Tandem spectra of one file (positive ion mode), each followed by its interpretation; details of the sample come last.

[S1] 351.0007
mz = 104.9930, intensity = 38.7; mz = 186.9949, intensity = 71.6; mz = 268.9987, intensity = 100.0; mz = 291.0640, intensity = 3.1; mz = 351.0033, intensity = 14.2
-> Probably not a sample metabolite as such: salt cluster ion, C8H12O8Na5+. Retention time: 0.4 min.

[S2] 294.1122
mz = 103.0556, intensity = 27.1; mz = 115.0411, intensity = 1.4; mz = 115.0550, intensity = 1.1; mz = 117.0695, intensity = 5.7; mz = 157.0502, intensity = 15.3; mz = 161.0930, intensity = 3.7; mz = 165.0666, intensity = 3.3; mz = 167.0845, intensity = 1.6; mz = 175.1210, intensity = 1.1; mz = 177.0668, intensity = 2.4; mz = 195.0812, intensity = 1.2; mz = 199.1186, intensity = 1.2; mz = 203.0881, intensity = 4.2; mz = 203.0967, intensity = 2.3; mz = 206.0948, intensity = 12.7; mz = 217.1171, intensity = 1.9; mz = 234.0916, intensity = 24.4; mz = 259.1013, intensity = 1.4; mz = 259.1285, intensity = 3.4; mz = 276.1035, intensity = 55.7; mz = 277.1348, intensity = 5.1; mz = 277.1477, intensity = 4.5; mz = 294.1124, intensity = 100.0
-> Losses from the precursor: H2O to 276.1035, C2H4O2 to 234.0916. Small ions: 117.0695 C9H9+. No formula scored well. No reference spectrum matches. Retention time: 0.5 min.

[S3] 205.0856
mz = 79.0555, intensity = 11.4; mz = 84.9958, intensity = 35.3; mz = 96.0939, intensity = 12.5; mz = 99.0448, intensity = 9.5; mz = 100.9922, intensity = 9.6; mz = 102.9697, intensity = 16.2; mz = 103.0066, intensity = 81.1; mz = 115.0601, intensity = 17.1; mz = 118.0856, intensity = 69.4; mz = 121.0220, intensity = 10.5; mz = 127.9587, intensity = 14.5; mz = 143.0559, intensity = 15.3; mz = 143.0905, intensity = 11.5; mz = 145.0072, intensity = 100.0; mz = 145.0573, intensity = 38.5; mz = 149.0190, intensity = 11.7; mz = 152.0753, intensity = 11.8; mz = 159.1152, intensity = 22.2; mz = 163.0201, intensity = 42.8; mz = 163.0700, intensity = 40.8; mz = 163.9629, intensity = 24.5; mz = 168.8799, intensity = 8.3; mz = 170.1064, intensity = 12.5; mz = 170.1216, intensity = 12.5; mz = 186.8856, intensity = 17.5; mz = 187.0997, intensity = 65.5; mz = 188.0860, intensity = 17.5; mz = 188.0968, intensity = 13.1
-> Ion formula probably C12H13O3+. This spectrum alone may not be enough to confirm it. Some main peaks are unassigned, so the spectrum may be mixed. Retention time: 0.1 min.

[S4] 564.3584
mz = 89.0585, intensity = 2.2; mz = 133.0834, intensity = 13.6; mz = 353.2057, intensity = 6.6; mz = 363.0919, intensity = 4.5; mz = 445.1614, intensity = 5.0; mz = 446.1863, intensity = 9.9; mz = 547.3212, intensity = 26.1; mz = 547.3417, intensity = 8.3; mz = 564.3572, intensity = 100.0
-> Ion formula probably C24H54NO13+. A better scan would help confirm this. Retention time: 0.5 min.

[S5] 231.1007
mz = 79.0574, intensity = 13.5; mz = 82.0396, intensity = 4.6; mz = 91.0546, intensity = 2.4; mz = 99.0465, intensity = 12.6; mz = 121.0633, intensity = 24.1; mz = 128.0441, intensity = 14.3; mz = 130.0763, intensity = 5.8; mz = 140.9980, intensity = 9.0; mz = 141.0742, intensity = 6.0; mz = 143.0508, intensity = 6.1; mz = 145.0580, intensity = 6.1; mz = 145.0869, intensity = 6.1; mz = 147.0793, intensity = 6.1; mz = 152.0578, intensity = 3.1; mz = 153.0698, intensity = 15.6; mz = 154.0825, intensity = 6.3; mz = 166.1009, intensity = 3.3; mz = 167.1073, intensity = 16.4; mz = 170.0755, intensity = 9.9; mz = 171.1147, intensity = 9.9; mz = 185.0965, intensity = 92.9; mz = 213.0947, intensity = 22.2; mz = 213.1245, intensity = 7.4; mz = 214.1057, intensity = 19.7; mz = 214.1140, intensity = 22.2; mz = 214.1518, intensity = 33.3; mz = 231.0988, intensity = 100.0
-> Losses from the precursor: CH2O2 to 185.0965. No formula scored well. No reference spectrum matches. Retention time: 0.5 min.

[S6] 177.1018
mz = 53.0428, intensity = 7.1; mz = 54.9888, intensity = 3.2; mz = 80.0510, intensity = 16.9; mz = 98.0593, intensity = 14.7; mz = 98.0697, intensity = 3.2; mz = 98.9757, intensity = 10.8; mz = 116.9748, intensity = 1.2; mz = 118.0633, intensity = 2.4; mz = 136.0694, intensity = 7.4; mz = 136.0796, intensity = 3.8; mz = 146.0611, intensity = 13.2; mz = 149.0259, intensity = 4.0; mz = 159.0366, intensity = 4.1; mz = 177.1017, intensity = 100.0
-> The ion is C10H13N2O+. Retention time: 0.4 min.

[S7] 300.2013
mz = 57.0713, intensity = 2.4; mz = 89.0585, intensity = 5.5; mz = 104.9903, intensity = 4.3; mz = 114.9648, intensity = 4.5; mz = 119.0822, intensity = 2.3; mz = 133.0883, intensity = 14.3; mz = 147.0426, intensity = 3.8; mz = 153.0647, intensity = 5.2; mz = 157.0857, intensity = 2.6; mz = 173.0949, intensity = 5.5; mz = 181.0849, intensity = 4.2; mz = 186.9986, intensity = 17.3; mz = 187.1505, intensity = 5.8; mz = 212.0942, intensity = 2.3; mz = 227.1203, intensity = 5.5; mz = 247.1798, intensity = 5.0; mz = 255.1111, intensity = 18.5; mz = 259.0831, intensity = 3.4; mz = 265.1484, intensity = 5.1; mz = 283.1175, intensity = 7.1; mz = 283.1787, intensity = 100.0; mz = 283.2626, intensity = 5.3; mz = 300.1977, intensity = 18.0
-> The ion is C12H30NO7+. A better scan would help confirm this. Retention time: 0.4 min.

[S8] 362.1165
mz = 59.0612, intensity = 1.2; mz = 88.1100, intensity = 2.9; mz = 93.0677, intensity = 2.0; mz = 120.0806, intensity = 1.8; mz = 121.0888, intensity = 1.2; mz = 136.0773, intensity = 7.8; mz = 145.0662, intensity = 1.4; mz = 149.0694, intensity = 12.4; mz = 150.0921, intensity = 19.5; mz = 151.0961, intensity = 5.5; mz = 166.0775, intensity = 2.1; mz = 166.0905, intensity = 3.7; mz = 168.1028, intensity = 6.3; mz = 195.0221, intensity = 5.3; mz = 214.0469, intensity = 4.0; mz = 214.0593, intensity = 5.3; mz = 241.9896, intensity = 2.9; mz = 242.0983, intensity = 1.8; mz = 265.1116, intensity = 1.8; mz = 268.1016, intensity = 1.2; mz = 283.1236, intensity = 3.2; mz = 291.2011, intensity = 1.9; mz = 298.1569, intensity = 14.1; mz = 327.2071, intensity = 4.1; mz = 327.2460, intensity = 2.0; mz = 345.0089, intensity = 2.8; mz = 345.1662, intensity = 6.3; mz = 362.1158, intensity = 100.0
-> Likely Omeprazole sulfone, COc1ccc2nc(S(=O)(=O)Cc3ncc(C)c(OC)c3C)[nH]c2c1 or a close isomer (C17H19N3O4S, [M+H]+). A better scan would help confirm this. Retention time: 0.5 min.
Peak assignments: 362.1158 C17H20N3O4S+ (precursor) | 298.1569 C17H20N3O2+ | 268.1016 C13H18NO3S+ | 168.1028 C9H14NO2+ | 150.0921 C9H12NO+ | 120.0806 C8H10N+ | 59.0612 C2H7N2+
Candidates for C17H19N3O4S [M+H]+, with the chance of each: Omeprazole sulfone, COc1ccc2nc(S(=O)(=O)Cc3ncc(C)c(OC)c3C)[nH]c2c1 0.24 | COc1c(C)cnc(CS(=O)(=O)c2nc3ccccc3n2OC)c1C 0.05 | other 0.71

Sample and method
Run type: pooled QC
Data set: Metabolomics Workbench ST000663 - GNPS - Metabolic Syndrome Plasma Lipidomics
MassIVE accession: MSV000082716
